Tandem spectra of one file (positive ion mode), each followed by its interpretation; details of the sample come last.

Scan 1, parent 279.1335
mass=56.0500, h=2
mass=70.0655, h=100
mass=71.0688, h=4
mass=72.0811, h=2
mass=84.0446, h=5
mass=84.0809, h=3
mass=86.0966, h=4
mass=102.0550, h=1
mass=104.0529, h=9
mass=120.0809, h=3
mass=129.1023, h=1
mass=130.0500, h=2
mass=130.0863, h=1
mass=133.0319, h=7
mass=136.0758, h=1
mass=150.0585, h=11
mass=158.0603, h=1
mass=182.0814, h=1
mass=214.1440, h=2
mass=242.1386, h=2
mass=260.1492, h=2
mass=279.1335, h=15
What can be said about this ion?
[M+H]+ of C14H18N2O4; a weak lead is prolyltyrosine, O=C(O)C(Cc1ccc(O)cc1)NC(=O)C1CCCN1 or something close to it. RT = 31 s.
Fragment ions: 70.0655 C4H8N+; 84.0446 C4H6NO+; 86.0966 C5H12N+; 279.1335 precursor
Chance of each structure for C14H18N2O4 [M+H]+: prolyltyrosine, O=C(O)C(Cc1ccc(O)cc1)NC(=O)C1CCCN1 67%; none of these 33%

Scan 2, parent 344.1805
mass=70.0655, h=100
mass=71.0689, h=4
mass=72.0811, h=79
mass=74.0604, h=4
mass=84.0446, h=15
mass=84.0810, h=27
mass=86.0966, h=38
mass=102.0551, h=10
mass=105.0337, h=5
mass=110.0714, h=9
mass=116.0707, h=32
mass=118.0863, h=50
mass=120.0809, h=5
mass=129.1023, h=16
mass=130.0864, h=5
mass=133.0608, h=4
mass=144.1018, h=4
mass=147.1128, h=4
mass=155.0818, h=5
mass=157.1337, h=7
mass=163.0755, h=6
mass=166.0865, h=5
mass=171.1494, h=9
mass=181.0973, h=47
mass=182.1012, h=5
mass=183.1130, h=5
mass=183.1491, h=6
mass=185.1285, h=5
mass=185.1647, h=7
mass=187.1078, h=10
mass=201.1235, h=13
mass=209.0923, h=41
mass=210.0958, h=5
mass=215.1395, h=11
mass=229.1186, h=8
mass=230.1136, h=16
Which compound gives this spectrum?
[M+H]+ of C15H25N3O6; probably Glu-Val-Pro, CC(C)C(NC(=O)C(N)CCC(=O)O)C(=O)N1CCCC1C(=O)O or a near isomer. RT = 36 s.
Fragment ions: 70.0655 C4H8N+; 72.0811 C4H10N+; 74.0604 C3H8NO+; 84.0446 C4H6NO+; 84.0810 C5H10N+; 86.0966 C5H12N+; 102.0551 C4H8NO2+; 105.0337 C7H5O+; 110.0714 C5H8N3+; 116.0707 C5H10NO2+; 118.0863 C5H12NO2+; 130.0864 C6H12NO2+; 133.0608 C4H9N2O3+; 144.1018 C7H14NO2+; 147.1128 C6H15N2O2+; 155.0818 C7H11N2O2+; 157.1337 C8H17N2O+; 163.0755 C10H11O2+; 166.0865 C9H12NO2+; 171.1494 C9H19N2O+; 181.0973 C9H13N2O2+; 183.1130 C9H15N2O2+; 183.1491 C10H19N2O+; 185.1285 C9H17N2O2+; 185.1647 C10H21N2O+; 187.1078 C8H15N2O3+; 201.1235 C9H17N2O3+; 209.0923 C10H13N2O3+; 215.1395 C10H19N2O3+; 229.1186 C10H17N2O4+; 230.1136 C9H16N3O4+
Chance of each structure for C15H25N3O6 [M+H]+: Glu-Val-Pro, CC(C)C(NC(=O)C(N)CCC(=O)O)C(=O)N1CCCC1C(=O)O 73%; Glu-Pro-Val, CC(C)C(NC(=O)C1CCCN1C(=O)C(N)CCC(=O)O)C(=O)O 4%; none of these 23%

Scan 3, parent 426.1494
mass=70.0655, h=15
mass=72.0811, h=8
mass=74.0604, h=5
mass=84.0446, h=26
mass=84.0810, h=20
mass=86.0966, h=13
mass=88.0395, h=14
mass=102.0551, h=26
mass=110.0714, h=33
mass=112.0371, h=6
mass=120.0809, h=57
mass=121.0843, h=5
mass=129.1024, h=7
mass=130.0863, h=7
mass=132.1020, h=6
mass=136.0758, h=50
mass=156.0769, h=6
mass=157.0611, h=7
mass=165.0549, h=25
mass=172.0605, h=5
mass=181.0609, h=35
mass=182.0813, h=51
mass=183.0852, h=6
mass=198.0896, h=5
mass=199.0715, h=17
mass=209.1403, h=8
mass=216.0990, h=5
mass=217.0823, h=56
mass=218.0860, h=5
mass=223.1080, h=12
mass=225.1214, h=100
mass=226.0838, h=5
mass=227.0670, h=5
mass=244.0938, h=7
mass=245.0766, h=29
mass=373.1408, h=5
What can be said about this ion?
Small ions: 157.0611 C6H9N2O3+, 156.0769 C6H10N3O2+, 136.0758 C8H10NO+, 132.1020 C6H14NO2+, 130.0863 C6H12NO2+, 110.0714 C5H8N3+, 102.0551 C4H8NO2+, 88.0395 C3H6NO2+, 86.0966 C5H12N+, 84.0810 C5H10N+, 84.0446 C4H6NO+, 74.0604 C3H8NO+, 72.0811 C4H10N+, 70.0655 C4H8N+. Often a marker: 136.0758 (tyrosine immonium), 110.0714 (histidine immonium), 84.0810 (lysine or pipecolate immonium); isomers are possible. Formula: undetermined. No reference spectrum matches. RT = 39 s

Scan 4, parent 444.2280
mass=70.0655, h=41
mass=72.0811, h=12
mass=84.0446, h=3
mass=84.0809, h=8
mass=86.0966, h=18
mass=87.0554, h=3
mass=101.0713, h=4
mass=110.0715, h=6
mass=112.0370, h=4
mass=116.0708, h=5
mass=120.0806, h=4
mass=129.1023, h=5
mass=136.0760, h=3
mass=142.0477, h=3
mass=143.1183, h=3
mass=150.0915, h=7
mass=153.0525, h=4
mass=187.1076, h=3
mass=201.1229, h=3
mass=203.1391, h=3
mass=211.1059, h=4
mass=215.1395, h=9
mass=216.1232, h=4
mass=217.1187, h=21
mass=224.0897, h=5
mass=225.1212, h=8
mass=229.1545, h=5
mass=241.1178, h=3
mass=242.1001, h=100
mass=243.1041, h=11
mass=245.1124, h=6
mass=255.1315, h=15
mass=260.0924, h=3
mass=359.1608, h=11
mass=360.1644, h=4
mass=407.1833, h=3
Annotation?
Small ions: 150.0915 C9H12NO+, 110.0715 C5H8N3+, 86.0966 C5H12N+, 84.0809 C5H10N+, 72.0811 C4H10N+, 70.0655 C4H8N+. Often a marker: 86.0966 (leucine or isoleucine immonium), 70.0655 (proline immonium); isomers are possible. Formula: undetermined. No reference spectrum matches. RT = 39 s

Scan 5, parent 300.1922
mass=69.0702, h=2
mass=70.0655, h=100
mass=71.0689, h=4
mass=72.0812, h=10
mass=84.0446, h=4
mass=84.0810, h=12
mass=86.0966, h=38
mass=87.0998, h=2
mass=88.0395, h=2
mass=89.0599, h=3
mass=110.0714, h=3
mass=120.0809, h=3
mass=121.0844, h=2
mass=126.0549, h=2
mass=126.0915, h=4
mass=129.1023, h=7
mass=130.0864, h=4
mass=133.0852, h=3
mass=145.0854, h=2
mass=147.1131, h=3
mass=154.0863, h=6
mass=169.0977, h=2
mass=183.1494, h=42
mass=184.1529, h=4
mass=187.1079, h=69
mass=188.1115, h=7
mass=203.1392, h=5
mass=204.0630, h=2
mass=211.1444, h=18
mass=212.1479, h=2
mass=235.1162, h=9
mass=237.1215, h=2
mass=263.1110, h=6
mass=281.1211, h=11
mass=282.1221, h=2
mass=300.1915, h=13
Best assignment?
Ion C14H26N3O4+, likely [M+H]+ of C14H25N3O4; structure open. RT = 42 s.
Fragment ions: 70.0655 C4H8N+; 72.0812 C4H10N+; 84.0810 C5H10N+; 86.0966 C5H12N+; 130.0864 C6H12NO2+; 154.0863 C8H12NO2+; 183.1494 C10H19N2O+; 187.1079 C8H15N2O3+; 203.1392 C9H19N2O3+; 211.1444 C11H19N2O2+; 300.1915 precursor
Chance of each structure for C14H25N3O4 [M+H]+: Ile-Pro-Ala, CCC(C)C(N)C(=O)N1CCCC1C(=O)NC(C)C(=O)O 16%; Leu-Pro-Ala, CC(C)CC(N)C(=O)N1CCCC1C(=O)NC(C)C(=O)O 11%; none of these 73%

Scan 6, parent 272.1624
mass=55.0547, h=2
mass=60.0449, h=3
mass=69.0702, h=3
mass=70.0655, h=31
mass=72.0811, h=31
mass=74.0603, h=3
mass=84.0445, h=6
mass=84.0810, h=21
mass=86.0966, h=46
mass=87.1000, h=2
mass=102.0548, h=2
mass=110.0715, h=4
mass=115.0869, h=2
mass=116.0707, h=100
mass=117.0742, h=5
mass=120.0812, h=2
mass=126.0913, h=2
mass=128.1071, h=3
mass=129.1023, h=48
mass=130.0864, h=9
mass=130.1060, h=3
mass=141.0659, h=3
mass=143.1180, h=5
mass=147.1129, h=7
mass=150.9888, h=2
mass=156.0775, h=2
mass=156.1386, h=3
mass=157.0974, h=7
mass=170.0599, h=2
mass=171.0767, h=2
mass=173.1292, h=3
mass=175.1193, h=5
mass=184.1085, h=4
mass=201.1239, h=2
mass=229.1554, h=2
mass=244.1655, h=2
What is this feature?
Ion C12H22N3O4+, likely [M+H]+ of C12H21N3O4; structure open. RT = 42 s.
Fragment ions: 70.0655 C4H8N+; 72.0811 C4H10N+; 84.0445 C4H6NO+; 84.0810 C5H10N+; 86.0966 C5H12N+; 110.0715 C5H8N3+; 116.0707 C5H10NO2+; 130.0864 C6H12NO2+; 143.1180 C7H15N2O+; 147.1129 C6H15N2O2+; 157.0974 C7H13N2O2+
Chance of each structure for C12H21N3O4 [M+H]+: Gly-Val-Pro, CC(C)C(NC(=O)CN)C(=O)N1CCCC1C(=O)O 8%; CCC(C)C(NC(N)=O)C(=O)N1CCCC1C(=O)O (in silico) 3%; none of these 89%

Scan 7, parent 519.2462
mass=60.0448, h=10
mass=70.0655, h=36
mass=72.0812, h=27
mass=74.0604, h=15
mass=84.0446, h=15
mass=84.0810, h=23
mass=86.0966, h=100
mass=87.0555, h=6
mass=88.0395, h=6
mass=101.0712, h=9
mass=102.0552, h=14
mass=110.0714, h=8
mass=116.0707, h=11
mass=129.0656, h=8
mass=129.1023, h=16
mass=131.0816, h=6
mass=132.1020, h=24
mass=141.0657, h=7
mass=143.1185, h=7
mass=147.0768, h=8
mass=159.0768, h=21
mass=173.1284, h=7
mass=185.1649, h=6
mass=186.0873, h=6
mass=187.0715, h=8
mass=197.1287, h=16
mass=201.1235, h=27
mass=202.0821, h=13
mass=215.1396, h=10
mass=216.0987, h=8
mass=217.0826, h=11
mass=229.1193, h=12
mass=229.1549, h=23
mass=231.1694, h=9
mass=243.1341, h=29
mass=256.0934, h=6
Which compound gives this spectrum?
Small ions: 159.0768 C6H11N2O3+, 147.0768 C5H11N2O3+, 143.1185 C7H15N2O+, 141.0657 C6H9N2O2+, 132.1020 C6H14NO2+, 131.0816 C5H11N2O2+, 129.0656 C5H9N2O2+, 116.0707 C5H10NO2+, 110.0714 C5H8N3+, 102.0552 C4H8NO2+, 101.0712 C4H9N2O+, 88.0395 C3H6NO2+, 87.0555 C3H7N2O+, 86.0966 C5H12N+, 84.0810 C5H10N+, 84.0446 C4H6NO+, 74.0604 C3H8NO+, 72.0812 C4H10N+, 70.0655 C4H8N+, 60.0448 C2H6NO+. Often a marker: 86.0966 (leucine or isoleucine immonium), 84.0810 (lysine or pipecolate immonium), 70.0655 (proline immonium); isomers are possible. Formula: undetermined. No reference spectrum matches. RT = 43 s

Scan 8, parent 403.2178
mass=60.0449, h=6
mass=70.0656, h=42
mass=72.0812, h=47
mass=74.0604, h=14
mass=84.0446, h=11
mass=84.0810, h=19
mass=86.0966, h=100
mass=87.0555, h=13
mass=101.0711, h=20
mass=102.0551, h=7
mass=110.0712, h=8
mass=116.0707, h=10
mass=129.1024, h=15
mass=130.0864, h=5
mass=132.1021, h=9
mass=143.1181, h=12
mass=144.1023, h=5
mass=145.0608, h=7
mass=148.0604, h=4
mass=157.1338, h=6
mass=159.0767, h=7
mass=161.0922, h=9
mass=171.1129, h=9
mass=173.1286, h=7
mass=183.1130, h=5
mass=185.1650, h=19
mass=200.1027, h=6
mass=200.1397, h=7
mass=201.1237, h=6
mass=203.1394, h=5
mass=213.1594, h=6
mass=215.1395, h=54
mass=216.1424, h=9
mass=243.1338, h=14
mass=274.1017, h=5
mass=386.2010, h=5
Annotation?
Small ions: 161.0922 C6H13N2O3+, 159.0767 C6H11N2O3+, 157.1338 C8H17N2O+, 145.0608 C5H9N2O3+, 143.1181 C7H15N2O+, 132.1021 C6H14NO2+, 116.0707 C5H10NO2+, 110.0712 C5H8N3+, 102.0551 C4H8NO2+, 101.0711 C4H9N2O+, 87.0555 C3H7N2O+, 86.0966 C5H12N+, 84.0810 C5H10N+, 84.0446 C4H6NO+, 74.0604 C3H8NO+, 72.0812 C4H10N+, 70.0656 C4H8N+, 60.0449 C2H6NO+. Often a marker: 86.0966 (leucine or isoleucine immonium), 84.0810 (lysine or pipecolate immonium), 70.0656 (proline immonium); isomers are possible. Formula: undetermined. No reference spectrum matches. RT = 43 s

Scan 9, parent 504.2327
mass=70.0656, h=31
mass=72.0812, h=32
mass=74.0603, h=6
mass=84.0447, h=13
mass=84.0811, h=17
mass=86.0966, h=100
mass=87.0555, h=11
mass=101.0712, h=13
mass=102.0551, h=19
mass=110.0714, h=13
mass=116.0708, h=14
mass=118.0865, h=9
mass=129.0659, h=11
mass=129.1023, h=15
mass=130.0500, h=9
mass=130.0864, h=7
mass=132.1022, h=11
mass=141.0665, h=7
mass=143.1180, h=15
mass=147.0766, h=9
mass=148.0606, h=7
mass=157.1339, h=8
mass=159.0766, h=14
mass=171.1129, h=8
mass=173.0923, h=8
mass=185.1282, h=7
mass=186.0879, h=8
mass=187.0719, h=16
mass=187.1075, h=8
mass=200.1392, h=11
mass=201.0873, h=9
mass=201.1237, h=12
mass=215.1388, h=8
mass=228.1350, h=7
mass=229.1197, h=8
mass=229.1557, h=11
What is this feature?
Ion C20H34N5O10+, likely [M+H]+ of C20H33N5O10; structure open. RT = 44 s.
Fragment ions: 70.0656 C4H8N+; 72.0812 C4H10N+; 74.0603 C3H8NO+; 84.0447 C4H6NO+; 84.0811 C5H10N+; 86.0966 C5H12N+; 87.0555 C3H7N2O+; 101.0712 C4H9N2O+; 102.0551 C4H8NO2+; 110.0714 C5H8N3+; 116.0708 C5H10NO2+; 118.0865 C5H12NO2+; 129.0659 C5H9N2O2+; 130.0500 C5H8NO3+; 130.0864 C6H12NO2+; 132.1022 C6H14NO2+; 141.0665 C6H9N2O2+; 143.1180 C7H15N2O+; 147.0766 C5H11N2O3+; 148.0606 C5H10NO4+; 157.1339 C8H17N2O+; 159.0766 C6H11N2O3+; 171.1129 C8H15N2O2+; 173.0923 C7H13N2O3+; 185.1282 C9H17N2O2+; 186.0879 C7H12N3O3+; 187.0719 C7H11N2O4+; 187.1075 C8H15N2O3+; 200.1392 C9H18N3O2+; 201.0873 C8H13N2O4+; 201.1237 C9H17N2O3+; 215.1388 C10H19N2O3+; 228.1350 C10H18N3O3+; 229.1197 C10H17N2O4+; 229.1557 C11H21N2O3+

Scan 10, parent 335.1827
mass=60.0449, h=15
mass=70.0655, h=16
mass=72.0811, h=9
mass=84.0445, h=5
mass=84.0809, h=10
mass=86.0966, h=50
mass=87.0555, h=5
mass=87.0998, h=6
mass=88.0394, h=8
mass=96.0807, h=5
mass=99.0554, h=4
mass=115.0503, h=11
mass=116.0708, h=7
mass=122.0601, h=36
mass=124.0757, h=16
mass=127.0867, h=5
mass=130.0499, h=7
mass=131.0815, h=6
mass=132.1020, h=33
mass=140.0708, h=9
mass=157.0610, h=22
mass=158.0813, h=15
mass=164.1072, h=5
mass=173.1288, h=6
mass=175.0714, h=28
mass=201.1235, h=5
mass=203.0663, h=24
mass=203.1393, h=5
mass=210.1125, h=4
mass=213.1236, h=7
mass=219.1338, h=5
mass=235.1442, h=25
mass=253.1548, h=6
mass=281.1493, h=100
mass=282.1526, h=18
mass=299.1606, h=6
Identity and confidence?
Ion C14H27N2O7+, likely [M+H]+ of C14H26N2O7; structure open. RT = 49 s.
Fragment ions: 60.0449 C2H6NO+; 70.0655 C4H8N+; 72.0811 C4H10N+; 84.0445 C4H6NO+; 84.0809 C5H10N+; 86.0966 C5H12N+; 87.0555 C3H7N2O+; 88.0394 C3H6NO2+; 96.0807 C6H10N+; 99.0554 C4H7N2O+; 115.0503 C4H7N2O2+; 116.0708 C5H10NO2+; 122.0601 C7H8NO+; 124.0757 C7H10NO+; 127.0867 C6H11N2O+; 130.0499 C5H8NO3+; 131.0815 C5H11N2O2+; 132.1020 C6H14NO2+; 140.0708 C7H10NO2+; 157.0610 C6H9N2O3+; 158.0813 C7H12NO3+; 164.1072 C10H14NO+; 173.1288 C8H17N2O2+; 175.0714 C6H11N2O4+; 201.1235 C9H17N2O3+; 203.0663 C7H11N2O5+; 203.1393 C9H19N2O3+; 210.1125 C11H16NO3+; 213.1236 C10H17N2O3+; 219.1338 C9H19N2O4+; 235.1442 C13H19N2O2+; 253.1548 C13H21N2O3+; 281.1493 C14H21N2O4+; 299.1606 C14H23N2O5+

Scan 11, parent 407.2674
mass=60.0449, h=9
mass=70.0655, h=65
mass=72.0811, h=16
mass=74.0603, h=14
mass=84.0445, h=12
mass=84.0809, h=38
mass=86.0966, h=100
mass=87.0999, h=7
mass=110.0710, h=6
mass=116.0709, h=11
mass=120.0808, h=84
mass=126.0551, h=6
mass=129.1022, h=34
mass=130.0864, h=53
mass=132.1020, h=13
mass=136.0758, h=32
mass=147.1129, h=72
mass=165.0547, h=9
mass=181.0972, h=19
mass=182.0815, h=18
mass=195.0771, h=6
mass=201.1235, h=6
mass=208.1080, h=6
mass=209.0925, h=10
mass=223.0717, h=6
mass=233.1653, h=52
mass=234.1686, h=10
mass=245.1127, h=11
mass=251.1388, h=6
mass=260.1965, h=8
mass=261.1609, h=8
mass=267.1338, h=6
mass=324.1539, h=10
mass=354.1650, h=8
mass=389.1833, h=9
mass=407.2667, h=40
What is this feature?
[M+H]+ of C21H34N4O4; a weak lead is FIK, CCC(C)C(NC(=O)C(N)Cc1ccccc1)C(=O)NC(CCCCN)C(=O)O or something close to it. RT = 50 s.
Fragment ions: 60.0449 C2H6NO+; 70.0655 C4H8N+; 72.0811 C4H10N+; 74.0603 C3H8NO+; 84.0445 C4H6NO+; 84.0809 C5H10N+; 86.0966 C5H12N+; 110.0710 C5H8N3+; 116.0709 C5H10NO2+; 126.0551 C6H8NO2+; 130.0864 C6H12NO2+; 132.1020 C6H14NO2+; 136.0758 C8H10NO+; 147.1129 C6H15N2O2+; 165.0547 C9H9O3+; 181.0972 C9H13N2O2+; 182.0815 C9H12NO3+; 195.0771 C9H11N2O3+; 201.1235 C9H17N2O3+; 208.1080 C10H14N3O2+; 209.0925 C10H13N2O3+; 223.0717 C10H11N2O4+; 233.1653 C14H21N2O+; 251.1388 C13H19N2O3+; 260.1965 C12H26N3O3+; 261.1609 C15H21N2O2+; 267.1338 C13H19N2O4+; 407.2667 precursor
Chance of each structure for C21H34N4O4 [M+H]+: phenylalanylleucyllysine, CC(C)CC(NC(=O)C(N)Cc1ccccc1)C(=O)NC(CCCCN)C(=O)O 19%; FIK, CCC(C)C(NC(=O)C(N)Cc1ccccc1)C(=O)NC(CCCCN)C(=O)O 13%; leucylphenylalanyllysine, CC(C)CC(N)C(=O)NC(Cc1ccccc1)C(=O)NC(CCCCN)C(=O)O 3%; none of these 65%

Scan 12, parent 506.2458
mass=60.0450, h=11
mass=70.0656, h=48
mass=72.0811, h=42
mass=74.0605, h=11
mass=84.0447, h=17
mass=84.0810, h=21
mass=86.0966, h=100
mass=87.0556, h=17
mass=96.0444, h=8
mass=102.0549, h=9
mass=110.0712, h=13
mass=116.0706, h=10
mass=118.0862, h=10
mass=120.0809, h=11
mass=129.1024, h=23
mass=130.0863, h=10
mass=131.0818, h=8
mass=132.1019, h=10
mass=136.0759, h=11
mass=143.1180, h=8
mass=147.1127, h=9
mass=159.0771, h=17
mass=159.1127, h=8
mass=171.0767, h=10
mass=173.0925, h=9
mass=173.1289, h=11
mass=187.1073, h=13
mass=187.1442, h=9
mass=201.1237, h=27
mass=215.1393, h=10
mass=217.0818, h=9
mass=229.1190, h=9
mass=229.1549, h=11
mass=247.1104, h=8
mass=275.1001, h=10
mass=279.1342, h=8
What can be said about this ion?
Small ions: 173.1289 C8H17N2O2+, 173.0925 C7H13N2O3+, 171.0767 C7H11N2O3+, 147.1127 C6H15N2O2+, 143.1180 C7H15N2O+, 136.0759 C8H10NO+, 131.0818 C5H11N2O2+, 130.0863 C6H12NO2+, 118.0862 C5H12NO2+, 116.0706 C5H10NO2+, 110.0712 C5H8N3+, 102.0549 C4H8NO2+, 96.0444 C5H6NO+, 87.0556 C3H7N2O+, 86.0966 C5H12N+, 84.0810 C5H10N+, 84.0447 C4H6NO+, 74.0605 C3H8NO+, 72.0811 C4H10N+, 70.0656 C4H8N+, 60.0450 C2H6NO+. Often a marker: 86.0966 (leucine or isoleucine immonium), 84.0810 (lysine or pipecolate immonium), 84.0447 (glutamate or glutamine fragment); isomers are possible. Formula: undetermined. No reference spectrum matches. RT = 52 s

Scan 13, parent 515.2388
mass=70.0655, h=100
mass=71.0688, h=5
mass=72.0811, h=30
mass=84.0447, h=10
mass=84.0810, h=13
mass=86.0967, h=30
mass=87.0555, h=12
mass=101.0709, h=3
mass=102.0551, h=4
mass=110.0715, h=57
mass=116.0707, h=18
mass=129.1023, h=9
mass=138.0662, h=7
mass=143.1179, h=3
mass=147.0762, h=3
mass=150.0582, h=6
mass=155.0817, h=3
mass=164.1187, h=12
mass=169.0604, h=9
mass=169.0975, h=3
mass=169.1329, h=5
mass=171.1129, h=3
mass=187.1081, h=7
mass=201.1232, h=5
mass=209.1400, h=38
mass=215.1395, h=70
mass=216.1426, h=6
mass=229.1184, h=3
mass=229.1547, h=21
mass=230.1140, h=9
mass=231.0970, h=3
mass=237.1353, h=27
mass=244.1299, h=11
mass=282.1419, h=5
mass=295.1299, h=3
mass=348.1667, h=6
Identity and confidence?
Small ions: 169.0604 C7H9N2O3+, 138.0662 C6H8N3O+, 116.0707 C5H10NO2+, 110.0715 C5H8N3+, 87.0555 C3H7N2O+, 86.0967 C5H12N+, 84.0810 C5H10N+, 84.0447 C4H6NO+, 72.0811 C4H10N+, 70.0655 C4H8N+. Often a marker: 110.0715 (histidine immonium), 86.0967 (leucine or isoleucine immonium), 70.0655 (proline immonium); isomers are possible. Formula: undetermined. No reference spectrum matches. RT = 53 s

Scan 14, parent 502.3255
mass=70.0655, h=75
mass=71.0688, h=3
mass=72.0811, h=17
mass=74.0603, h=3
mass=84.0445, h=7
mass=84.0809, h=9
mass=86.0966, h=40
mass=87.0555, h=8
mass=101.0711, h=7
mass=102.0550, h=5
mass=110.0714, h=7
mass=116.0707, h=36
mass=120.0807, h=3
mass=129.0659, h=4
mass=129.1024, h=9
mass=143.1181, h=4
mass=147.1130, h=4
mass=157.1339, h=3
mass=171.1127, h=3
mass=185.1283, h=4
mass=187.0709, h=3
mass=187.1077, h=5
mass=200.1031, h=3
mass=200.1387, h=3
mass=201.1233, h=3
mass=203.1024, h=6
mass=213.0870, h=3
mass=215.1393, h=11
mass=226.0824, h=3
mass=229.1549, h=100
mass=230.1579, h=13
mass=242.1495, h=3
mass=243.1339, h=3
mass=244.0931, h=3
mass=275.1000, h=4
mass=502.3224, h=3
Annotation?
Small ions: 116.0707 C5H10NO2+, 110.0714 C5H8N3+, 102.0550 C4H8NO2+, 101.0711 C4H9N2O+, 87.0555 C3H7N2O+, 86.0966 C5H12N+, 84.0809 C5H10N+, 84.0445 C4H6NO+, 72.0811 C4H10N+, 70.0655 C4H8N+. Often a marker: 86.0966 (leucine or isoleucine immonium), 70.0655 (proline immonium); isomers are possible. Formula: undetermined. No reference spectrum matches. RT = 53 s

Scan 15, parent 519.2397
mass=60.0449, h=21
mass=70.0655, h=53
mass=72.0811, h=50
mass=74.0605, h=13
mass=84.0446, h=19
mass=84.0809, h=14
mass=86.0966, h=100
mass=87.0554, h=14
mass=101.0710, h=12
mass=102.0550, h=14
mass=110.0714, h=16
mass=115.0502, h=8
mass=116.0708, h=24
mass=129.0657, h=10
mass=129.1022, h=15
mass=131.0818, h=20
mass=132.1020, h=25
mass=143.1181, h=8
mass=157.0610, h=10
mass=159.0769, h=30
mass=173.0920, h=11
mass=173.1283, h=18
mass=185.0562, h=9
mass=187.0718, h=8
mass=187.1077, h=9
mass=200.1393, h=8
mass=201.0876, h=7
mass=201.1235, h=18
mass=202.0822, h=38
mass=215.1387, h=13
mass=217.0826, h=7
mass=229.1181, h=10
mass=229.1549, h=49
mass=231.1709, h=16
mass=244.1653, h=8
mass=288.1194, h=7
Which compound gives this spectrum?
Small ions: 173.0920 C7H13N2O3+, 159.0769 C6H11N2O3+, 157.0610 C6H9N2O3+, 143.1181 C7H15N2O+, 132.1020 C6H14NO2+, 131.0818 C5H11N2O2+, 129.0657 C5H9N2O2+, 116.0708 C5H10NO2+, 115.0502 C4H7N2O2+, 110.0714 C5H8N3+, 102.0550 C4H8NO2+, 101.0710 C4H9N2O+, 87.0554 C3H7N2O+, 86.0966 C5H12N+, 84.0809 C5H10N+, 84.0446 C4H6NO+, 74.0605 C3H8NO+, 72.0811 C4H10N+, 70.0655 C4H8N+, 60.0449 C2H6NO+. Often a marker: 110.0714 (histidine immonium), 86.0966 (leucine or isoleucine immonium), 84.0446 (glutamate or glutamine fragment); isomers are possible. Formula: undetermined. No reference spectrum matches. RT = 53 s

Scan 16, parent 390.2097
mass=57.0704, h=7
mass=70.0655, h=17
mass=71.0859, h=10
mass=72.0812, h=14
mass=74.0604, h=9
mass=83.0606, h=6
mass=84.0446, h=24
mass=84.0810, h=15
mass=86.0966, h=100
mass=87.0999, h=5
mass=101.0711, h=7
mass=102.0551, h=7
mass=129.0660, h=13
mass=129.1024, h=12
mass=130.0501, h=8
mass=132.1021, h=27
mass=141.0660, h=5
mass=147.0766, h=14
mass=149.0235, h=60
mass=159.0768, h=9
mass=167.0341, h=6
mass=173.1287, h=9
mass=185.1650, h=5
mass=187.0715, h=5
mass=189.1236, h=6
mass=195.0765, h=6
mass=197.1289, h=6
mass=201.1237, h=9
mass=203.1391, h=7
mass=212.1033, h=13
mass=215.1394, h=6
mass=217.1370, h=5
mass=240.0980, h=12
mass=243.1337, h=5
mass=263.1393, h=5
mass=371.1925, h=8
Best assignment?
Small ions: 173.1287 C8H17N2O2+, 159.0768 C6H11N2O3+, 147.0766 C5H11N2O3+, 141.0660 C6H9N2O2+, 132.1021 C6H14NO2+, 130.0501 C5H8NO3+, 129.0660 C5H9N2O2+, 102.0551 C4H8NO2+, 101.0711 C4H9N2O+, 86.0966 C5H12N+, 84.0810 C5H10N+, 84.0446 C4H6NO+, 83.0606 C4H7N2+, 74.0604 C3H8NO+, 72.0812 C4H10N+, 71.0859 C5H11+, 70.0655 C4H8N+, 57.0704 C4H9+. Often a marker: 86.0966 (leucine or isoleucine immonium), 84.0810 (lysine or pipecolate immonium), 84.0446 (glutamate or glutamine fragment); isomers are possible. Formula: undetermined. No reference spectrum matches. RT = 55 s

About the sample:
Species: Mus musculus
Instrument: QExactive
Preparation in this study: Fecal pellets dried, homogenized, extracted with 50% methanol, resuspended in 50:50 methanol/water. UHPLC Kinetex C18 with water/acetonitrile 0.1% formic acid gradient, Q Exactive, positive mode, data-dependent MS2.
Material: feces
Strain: DBA/2J
Time: 1 week
Project: Mouse Paroxetine administration
